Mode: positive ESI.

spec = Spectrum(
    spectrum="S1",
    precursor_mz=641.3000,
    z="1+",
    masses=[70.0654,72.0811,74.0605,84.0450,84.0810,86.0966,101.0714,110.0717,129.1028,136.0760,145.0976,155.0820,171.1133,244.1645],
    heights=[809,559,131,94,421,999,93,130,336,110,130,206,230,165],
    label=["C4H8N+","C4H10N+","C3H8NO+","C4H6NO+","C5H10N+","C5H12N+","C4H9N2O+","C5H8N3+","C6H13N2O+","C8H10NO+","C6H13N2O2+","C7H11N2O2+","C8H15N2O2+",""]
)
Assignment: Ion formula probably C25H49N6O9S2+. Another ion of the same compound would help confirm this. tR 2.6 min.

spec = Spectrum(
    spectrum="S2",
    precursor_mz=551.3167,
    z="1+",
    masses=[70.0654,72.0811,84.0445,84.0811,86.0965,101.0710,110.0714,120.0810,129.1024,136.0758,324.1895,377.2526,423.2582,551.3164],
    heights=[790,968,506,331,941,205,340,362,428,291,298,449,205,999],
    label=["C4H8N+","C4H10N+","C4H6NO+","C5H10N+","C5H12N+","C4H9N2O+","C5H8N3+","C8H10N+","C6H13N2O+","C8H10NO+","","","","precursor"]
)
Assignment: C24H44N6NaO7+; most likely C24H44N6O7 as [M+Na]+. No structure assigned. Likely class: Carboxylic acids and derivatives. Another ion of the same compound would help confirm this. tR 2.6 min.

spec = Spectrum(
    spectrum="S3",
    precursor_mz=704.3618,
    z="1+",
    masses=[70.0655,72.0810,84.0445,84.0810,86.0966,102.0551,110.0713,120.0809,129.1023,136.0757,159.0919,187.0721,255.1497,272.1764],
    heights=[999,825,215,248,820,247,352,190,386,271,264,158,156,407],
    label=["C4H8N+","C4H10N+","C4H6NO+","C5H10N+","C5H12N+","C4H8NO2+","C5H8N3+","C8H10N+","C6H13N2O+","C8H10NO+","C10H11N2+","","C16H19N2O+","C16H22N3O+"]
)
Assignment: C33H50N7O10+; most likely C33H49N7O10 as [M+H]+. No structure assigned. Likely class: Polypeptides. A better scan would help confirm this. tR 2.9 min.

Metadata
Organism or sample type: Mus musculus
Acquired on: Q Exactive
Preparation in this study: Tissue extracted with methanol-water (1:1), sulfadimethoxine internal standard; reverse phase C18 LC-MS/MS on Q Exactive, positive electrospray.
Extract: methanol-water (1:1)
Material: colon
Method: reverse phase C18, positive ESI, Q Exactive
Study: ABX 3D Mouse Plates 1-16
Keywords: 3DMouse
